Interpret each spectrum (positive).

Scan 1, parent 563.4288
- 247.170	24 <C16H23O2+>
- 283.188	38 <C14H28NaO4+>
- 339.229	14
- 339.250	271 <C18H36NaO4+>
- 396.184	53
- 396.213	15
- 501.137	11
- 528.424	12
- 545.290	12
- 546.256	47
- 546.418	24
- 561.635	24
- 563.429	999 <precursor>
Call: Tentative composition C32H60NaO6+. This ion alone may not settle the call. RT = 2.0 min

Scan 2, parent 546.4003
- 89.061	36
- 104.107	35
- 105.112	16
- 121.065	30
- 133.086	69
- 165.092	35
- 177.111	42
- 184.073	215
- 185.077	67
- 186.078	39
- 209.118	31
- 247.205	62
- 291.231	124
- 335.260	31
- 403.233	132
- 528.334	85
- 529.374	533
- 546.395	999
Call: Precursor loses NH3 to 529.374. Small ions: 104.107 C5H14NO+, 89.061 C4H9O2+. RT = 1.4 min

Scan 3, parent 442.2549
- 100.113	23 <C6H14N+>
- 107.086	36 <C8H11+>
- 119.086	222 <C9H11+>
- 263.131	56 <C18H17NO+•>
- 329.015	83
- 347.004	21
- 397.200	522 <C24H29O5+ (loss of C2H7N)>
- 407.187	23
- 442.261	999 <precursor>
Call: Tentative composition C26H36NO5+. RT = 0.9 min

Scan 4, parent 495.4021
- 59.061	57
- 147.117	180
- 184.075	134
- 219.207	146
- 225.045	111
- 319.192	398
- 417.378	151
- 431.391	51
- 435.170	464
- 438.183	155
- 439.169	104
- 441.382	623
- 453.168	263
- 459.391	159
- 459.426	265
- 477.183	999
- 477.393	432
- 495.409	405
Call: Tentative composition C30H55O5+. Some main peaks are unassigned, so the spectrum may be mixed. RT = 1.9 min

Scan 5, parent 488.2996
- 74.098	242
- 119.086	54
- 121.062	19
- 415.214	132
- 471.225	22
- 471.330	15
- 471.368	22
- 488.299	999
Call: Small ions: 119.086 C9H11+, 74.098 C4H12N+. Candidate ion formulas, none certain: C28H42NO6+ (66% of fragment height). RT = 0.6 min

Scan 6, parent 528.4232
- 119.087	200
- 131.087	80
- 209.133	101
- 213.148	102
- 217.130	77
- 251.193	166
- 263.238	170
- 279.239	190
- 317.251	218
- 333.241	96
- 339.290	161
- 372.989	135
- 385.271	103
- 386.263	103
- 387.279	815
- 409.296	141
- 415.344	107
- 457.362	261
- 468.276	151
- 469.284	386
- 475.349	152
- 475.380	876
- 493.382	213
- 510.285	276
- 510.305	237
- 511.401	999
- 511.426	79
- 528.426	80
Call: Tentative composition C30H58NO6+. RT = 1.3 min

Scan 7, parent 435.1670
- 147.020	16
- 165.031	85 <C5H10O4P+>
- 165.042	36
- 183.041	297
- 229.004	525
- 270.981	44
- 328.102	61
- 334.168	25
- 379.097	92
- 400.127	54
- 417.327	55
- 435.172	999 <precursor>
Call: C19H33O7P2+; most likely C19H32O7P2 as [M+H]+. No structure assigned. RT = 1.8 min.
Structure candidates for C19H32O7P2 [M+H]+, most likely first: CC(C)(C)c1ccc(OP2OCC(CO)(COP(O)O)CO2)c(C(C)(C)C)c1 (in silico), p=0.18; none of these, p=0.82

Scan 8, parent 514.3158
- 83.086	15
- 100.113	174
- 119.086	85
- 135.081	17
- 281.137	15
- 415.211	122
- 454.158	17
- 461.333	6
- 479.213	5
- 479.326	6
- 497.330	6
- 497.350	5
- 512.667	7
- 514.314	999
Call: Small ions: 119.086 C9H11+, 100.113 C6H14N+, 83.086 C6H11+. Candidate ion formulas, none certain: C30H44NO6+ (69% of fragment height). RT = 0.6 min

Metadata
Sample metadata: run type: pooled QC
Dataset: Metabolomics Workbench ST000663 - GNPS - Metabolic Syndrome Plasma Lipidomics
